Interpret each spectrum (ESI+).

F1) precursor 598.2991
127.075	100	C7H11O2+
173.095	14	C12H13O+
143.070	14	C7H11O3+
113.059	13	C6H9O2+
193.122	11	C12H17O2+
123.080	10	C8H11O+
261.148	10	C16H21O3+
169.086	9	C9H13O3+
175.111	9	C12H15O+
227.127	8	C12H19O4+
135.080	7	C9H11O+
135.044	5	C8H7O2+
141.090	4	C8H13O2+
95.085	4	C7H11+
[M+NH4]+ of C33H40O9; best candidate, uncertain: C=C(C)C(=O)OCC(O)COc1ccc(C(C)(C)c2ccc(OCC(COC(=O)C(=C)C)OC(=O)C(=C)C)cc2)cc1. A better scan would help confirm this. Elutes at 6.2 min.
Ranked candidates for C33H40O9 [M+NH4]+: 0.64 C=C(C)C(=O)OCC(O)COc1ccc(C(C)(C)c2ccc(OCC(COC(=O)C(=C)C)OC(=O)C(=C)C)cc2)cc1; 0.05 C=C(C)OC(=O)CC(O)COc1ccc(C(C)(C)c2ccc(OCC(COC(=O)C(=C)C)OC(=O)C(=C)C)cc2)cc1; 0.31 none of these

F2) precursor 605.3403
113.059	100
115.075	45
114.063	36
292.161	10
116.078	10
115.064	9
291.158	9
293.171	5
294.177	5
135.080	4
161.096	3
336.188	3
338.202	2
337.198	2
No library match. No formula scored well. Low-mass fragments fit 115.075 C6H11O2+, 113.059 C6H9O2+. Elutes at 6.0 min.

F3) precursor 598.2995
143.070	100	C7H11O3+
173.096	45	C12H13O+
211.096	17	C11H15O4+
277.142	12	C16H21O4+
259.132	8	C16H19O3+
305.152	6	C21H21O2+
495.236	6	C29H35O7+
191.106	5	C12H15O2+
87.044	3
135.080	2
[M+NH4]+ of C33H40O9; best candidate, uncertain: C=C(C)C(=O)OCC(O)COc1ccc(C(C)(C)c2ccc(OCC(COC(=O)C(=C)C)OC(=O)C(=C)C)cc2)cc1. Elutes at 6.0 min.
Ranked candidates for C33H40O9 [M+NH4]+: 0.70 C=C(C)C(=O)OCC(O)COc1ccc(C(C)(C)c2ccc(OCC(COC(=O)C(=C)C)OC(=O)C(=C)C)cc2)cc1; 0.05 C=C(C)OC(=O)CC(O)COc1ccc(C(C)(C)c2ccc(OCC(COC(=O)C(=C)C)OC(=O)C(=C)C)cc2)cc1; 0.25 none of these

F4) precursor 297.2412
279.231	100	C18H31O2+
95.085	74	C7H11+
153.127	67	C10H17O+
81.070	65	C6H9+
121.101	49	C9H13+
135.116	46	C10H15+
109.101	46	C8H13+
107.085	39	C8H11+
93.070	37	C7H9+
83.086	36	C6H11+
261.221	36	C18H29O+
233.226	31	C17H29+
251.236	26	C17H31O+
97.101	25	C7H13+
Likely the lipid FA 18:2;O (C18H32O3, [M+H]+). Elutes at 5.6 min.

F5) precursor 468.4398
468.440	100	C29H58NO3+ (precursor)
368.351	65	C23H46NO2+
311.293	44	C20H39O2+
102.091	15	C5H12NO+
328.320	9	C20H42NO2+
85.065	5	C5H9O+
84.081	4	C5H10N+
123.116	3	C9H15+
81.070	3	C6H9+
83.085	2
113.059	1
412.376	1
[M+H]+ of C29H57NO3; probably CCCCCCCCCCCCCCCCCC(=O)OCCN1C(C)(C)CC(O)CC1(C)C or a near isomer. Elutes at 6.6 min.
Ranked candidates for C29H57NO3 [M+H]+: 0.71 CCCCCCCCCCCCCCCCCC(=O)OCCN1C(C)(C)CC(O)CC1(C)C; 0.29 none of these

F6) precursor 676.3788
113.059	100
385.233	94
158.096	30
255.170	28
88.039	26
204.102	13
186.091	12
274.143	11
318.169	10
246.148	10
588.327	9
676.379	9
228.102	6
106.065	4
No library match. Ranked ion formulas (unconfirmed): C35H54N3O10+ 0.10. Low-mass fragments fit 158.096 C11H12N+, 113.059 C6H9O2+, 88.039 C3H6NO2+. Elutes at 5.7 min.

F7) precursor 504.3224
375.171	100	C21H28O4P+
431.233	44	C25H36O4P+
319.108	39	C17H20O4P+
416.258	36
487.296	28	C29H44O4P+
263.046	19	C13H12O4P+
113.059	4
[M+NH4]+ of C29H43O4P; best candidate, uncertain: CC(C)(C)c1cc2c(c(C(C)(C)C)c1)OP(=O)(O)Oc1c(cc(C(C)(C)C)cc1C(C)(C)C)C2. Elutes at 6.6 min.
Ranked candidates for C29H43O4P [M+NH4]+: 0.62 CC(C)(C)c1cc2c(c(C(C)(C)C)c1)OP(=O)(O)Oc1c(cc(C(C)(C)C)cc1C(C)(C)C)C2; 0.38 none of these

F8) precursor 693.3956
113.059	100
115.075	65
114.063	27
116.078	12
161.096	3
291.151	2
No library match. No formula scored well. Low-mass fragments fit 115.075 C6H11O2+, 113.059 C6H9O2+. Elutes at 5.9 min.

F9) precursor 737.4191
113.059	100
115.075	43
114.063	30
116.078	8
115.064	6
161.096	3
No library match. No formula scored well. Low-mass fragments fit 115.075 C6H11O2+, 113.059 C6H9O2+. Elutes at 5.8 min.

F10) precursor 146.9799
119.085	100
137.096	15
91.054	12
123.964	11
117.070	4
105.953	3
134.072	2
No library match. No formula scored well. Elutes at 6.0 min.

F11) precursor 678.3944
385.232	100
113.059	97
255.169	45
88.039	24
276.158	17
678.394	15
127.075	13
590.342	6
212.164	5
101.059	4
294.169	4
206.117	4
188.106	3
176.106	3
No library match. No formula scored well. Low-mass fragments fit 127.075 C7H11O2+, 113.059 C6H9O2+, 88.039 C3H6NO2+. Elutes at 5.7 min.

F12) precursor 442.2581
206.117	100	C12H16NO2+
398.268	17	C25H36NO3+
205.158	16	C14H21O+
442.258	14	C26H36NO5+ (precursor)
113.059	8	C6H9O2+
177.163	5	C13H21+
121.101	5	C9H13+
120.081	4	C8H10N+
107.085	2
310.216	2
Ion C26H36NO5+, likely [M+H]+ of C26H35NO5; structure open. Likely class: Prenol lipids. Elutes at 5.8 min.

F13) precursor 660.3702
113.059	100	C6H9O2+
161.096	15	C11H13O+
205.122	13	C13H17O2+
291.158	13	C17H23O4+
660.373	13	C36H54NO10+ (precursor)
135.080	8	C9H11O+
123.080	7	C8H11O+
223.132	5	C13H19O3+
95.085	4	C7H11+
195.101	4	C11H15O3+
267.158	3
335.184	3
89.060	3
151.075	3
Tentative composition C36H54NO10+. A better scan would help confirm this. Elutes at 5.9 min.

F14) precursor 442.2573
135.080	100	C9H11O+
175.111	34	C12H15O+
206.117	28	C12H16NO2+
113.060	23	C6H9O2+
107.049	18	C7H7O+
219.174	8	C15H23O+
291.159	7	C17H23O4+
224.094	4
249.130	4
147.080	3
205.158	3
133.064	3
223.094	3
Tentative composition C26H36NO5+. Elutes at 6.1 min.

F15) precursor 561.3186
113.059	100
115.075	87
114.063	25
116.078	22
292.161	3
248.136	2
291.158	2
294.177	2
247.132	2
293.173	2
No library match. No formula scored well. Low-mass fragments fit 115.075 C6H11O2+, 113.059 C6H9O2+. Elutes at 6.0 min.

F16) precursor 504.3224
375.171	100	C21H28O4P+
431.233	45	C25H36O4P+
319.108	41	C17H20O4P+
487.295	28	C29H44O4P+
263.046	20	C13H12O4P+
147.080	3
[M+NH4]+ of C29H43O4P; best candidate, uncertain: CC(C)(C)c1cc2c(c(C(C)(C)C)c1)OP(=O)(O)Oc1c(cc(C(C)(C)C)cc1C(C)(C)C)C2. Elutes at 6.3 min.
Ranked candidates for C29H43O4P [M+NH4]+: 0.63 CC(C)(C)c1cc2c(c(C(C)(C)C)c1)OP(=O)(O)Oc1c(cc(C(C)(C)C)cc1C(C)(C)C)C2; 0.37 none of these

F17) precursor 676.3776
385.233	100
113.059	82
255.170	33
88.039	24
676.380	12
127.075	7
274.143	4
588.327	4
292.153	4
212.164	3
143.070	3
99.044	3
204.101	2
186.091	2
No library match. Ranked ion formulas (unconfirmed): C35H54N3O10+ 0.13. Low-mass fragments fit 127.075 C7H11O2+, 113.059 C6H9O2+, 88.039 C3H6NO2+. Elutes at 5.7 min.

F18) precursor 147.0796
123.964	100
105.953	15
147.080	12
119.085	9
Tentative composition C10H11O+. Some main peaks are unassigned, so the spectrum may be mixed. Elutes at 6.3 min.

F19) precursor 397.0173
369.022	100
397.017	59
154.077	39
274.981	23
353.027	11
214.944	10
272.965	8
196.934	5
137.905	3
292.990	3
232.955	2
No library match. Ranked ion formulas (unconfirmed): C19H14BrN2O3+ 0.19. Precursor loses CO to 369.022, CO2 to 353.027. Elutes at 6.6 min.

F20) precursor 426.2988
426.299	100	C27H40NO3+ (precursor)
282.184	66	C19H24NO+
135.080	65	C9H11O+
275.236	63	C19H31O+
85.101	28	C6H13+
338.248	27	C23H32NO+
370.236	25	C23H32NO3+
193.122	24	C12H17O2+
197.942	23
233.191	22
170.154	20	C10H20NO+
113.059	20	C6H9O2+
215.953	19
269.174	15
Tentative composition C27H40NO3+. A better scan would help confirm this. Elutes at 6.6 min.

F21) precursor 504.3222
375.171	100	C21H28O4P+
319.108	45	C17H20O4P+
431.233	42	C25H36O4P+
487.296	24	C29H44O4P+
263.046	21	C13H12O4P+
113.059	4
[M+NH4]+ of C29H43O4P; best candidate, uncertain: CC(C)(C)c1cc2c(c(C(C)(C)C)c1)OP(=O)(O)Oc1c(cc(C(C)(C)C)cc1C(C)(C)C)C2. Elutes at 6.4 min.
Ranked candidates for C29H43O4P [M+NH4]+: 0.63 CC(C)(C)c1cc2c(c(C(C)(C)C)c1)OP(=O)(O)Oc1c(cc(C(C)(C)C)cc1C(C)(C)C)C2; 0.37 none of these

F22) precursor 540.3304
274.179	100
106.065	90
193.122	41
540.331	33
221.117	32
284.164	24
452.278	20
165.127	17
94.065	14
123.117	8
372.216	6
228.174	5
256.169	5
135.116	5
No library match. Ranked ion formulas (unconfirmed): C32H46NO6+ 0.83. Assuming C32H46NO6+: fragment formulas: 452.278 C28H38NO4+, 372.216 C22H30NO4+, 284.164 C18H22NO2+, 274.179 C17H24NO2+, 256.169 C17H22NO+, 228.174 C16H22N+, 221.117 C13H17O3+, 193.122 C12H17O2+, 165.127 C11H17O+, 135.116 C10H15+, 123.117 C9H15+, 106.065 C7H8N+, 94.065 C6H8N+. Elutes at 6.2 min.

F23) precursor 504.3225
375.171	100	C21H28O4P+
431.233	43	C25H36O4P+
319.108	42	C17H20O4P+
487.296	25	C29H44O4P+
263.046	21	C13H12O4P+
[M+NH4]+ of C29H43O4P; best candidate, uncertain: CC(C)(C)c1cc2c(c(C(C)(C)C)c1)OP(=O)(O)Oc1c(cc(C(C)(C)C)cc1C(C)(C)C)C2. Elutes at 6.1 min.
Ranked candidates for C29H43O4P [M+NH4]+: 0.63 CC(C)(C)c1cc2c(c(C(C)(C)C)c1)OP(=O)(O)Oc1c(cc(C(C)(C)C)cc1C(C)(C)C)C2; 0.37 none of these

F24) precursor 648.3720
113.059	100	C6H9O2+
161.096	13	C11H13O+
205.122	11	C13H17O2+
135.080	6	C9H11O+
187.111	3
291.158	3
231.137	3
87.044	2
223.132	2
207.137	2
249.148	2
335.184	2
Ion C35H54NO10+, likely [M+NH4]+ of C35H50O10; structure open. Elutes at 5.7 min.

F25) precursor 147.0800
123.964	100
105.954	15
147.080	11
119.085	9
Tentative composition C10H11O+. Some main peaks are unassigned, so the spectrum may be mixed. Elutes at 6.2 min.

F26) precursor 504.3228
375.171	100	C21H28O4P+
431.233	45	C25H36O4P+
319.108	44	C17H20O4P+
487.296	29	C29H44O4P+
263.046	21	C13H12O4P+
416.257	3
[M+NH4]+ of C29H43O4P; best candidate, uncertain: CC(C)(C)c1cc2c(c(C(C)(C)C)c1)OP(=O)(O)Oc1c(cc(C(C)(C)C)cc1C(C)(C)C)C2. Elutes at 6.2 min.
Ranked candidates for C29H43O4P [M+NH4]+: 0.63 CC(C)(C)c1cc2c(c(C(C)(C)C)c1)OP(=O)(O)Oc1c(cc(C(C)(C)C)cc1C(C)(C)C)C2; 0.37 none of these

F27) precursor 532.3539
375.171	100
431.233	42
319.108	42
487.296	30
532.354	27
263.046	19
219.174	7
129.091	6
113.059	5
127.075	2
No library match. Ranked ion formulas (unconfirmed): C31H51NO4P+ 0.22. Precursor loses C2H7N to 487.296. Low-mass fragments fit 129.091 C7H13O2+. Elutes at 6.2 min.

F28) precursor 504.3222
375.171	100	C21H28O4P+
431.233	47	C25H36O4P+
319.108	42	C17H20O4P+
487.296	28	C29H44O4P+
263.046	20	C13H12O4P+
[M+NH4]+ of C29H43O4P; best candidate, uncertain: CC(C)(C)c1cc2c(c(C(C)(C)C)c1)OP(=O)(O)Oc1c(cc(C(C)(C)C)cc1C(C)(C)C)C2. Elutes at 6.5 min.
Ranked candidates for C29H43O4P [M+NH4]+: 0.63 CC(C)(C)c1cc2c(c(C(C)(C)C)c1)OP(=O)(O)Oc1c(cc(C(C)(C)C)cc1C(C)(C)C)C2; 0.37 none of these

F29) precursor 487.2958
375.171	100	C21H28O4P+
319.108	49	C17H20O4P+
263.046	39	C13H12O4P+
431.233	19	C25H36O4P+
113.059	4
[M+H]+ of C29H43O4P; best candidate, uncertain: CC(C)(C)c1cc2c(c(C(C)(C)C)c1)OP(=O)(O)Oc1c(cc(C(C)(C)C)cc1C(C)(C)C)C2. Elutes at 6.2 min.
Ranked candidates for C29H43O4P [M+H]+: 0.54 CC(C)(C)c1cc2c(c(C(C)(C)C)c1)OP(=O)(O)Oc1c(cc(C(C)(C)C)cc1C(C)(C)C)C2; 0.04 CC(C)(C)c1ccc2c(C(C)(C)C)c1Cc1c(C(C)(C)C)ccc(c1C(C)(C)C)OP(=O)(O)O2; 0.04 COP1(=O)Oc2c(cc(C(C)(C)C)cc2C(C)(C)C)-c2cc(C(C)(C)C)cc(C(C)(C)C)c2O1; 0.04 CC(C)(C)c1cc2c(c(C(C)(C)C)c1)Cc1c(cc(C(C)(C)C)cc1C(C)(C)C)OP(=O)(O)O2; 0.34 none of these

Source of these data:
Organism: Homo sapiens
Acquired on: Q Exactive
Preparation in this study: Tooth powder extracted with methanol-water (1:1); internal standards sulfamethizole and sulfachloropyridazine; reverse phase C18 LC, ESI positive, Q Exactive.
Extract: methanol-water (1:1)
Material: tooth powder
Clinical group: no disease reported
Method: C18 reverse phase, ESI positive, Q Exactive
Dataset: phase2 1000 teeth
Tags: Teeth, Stains
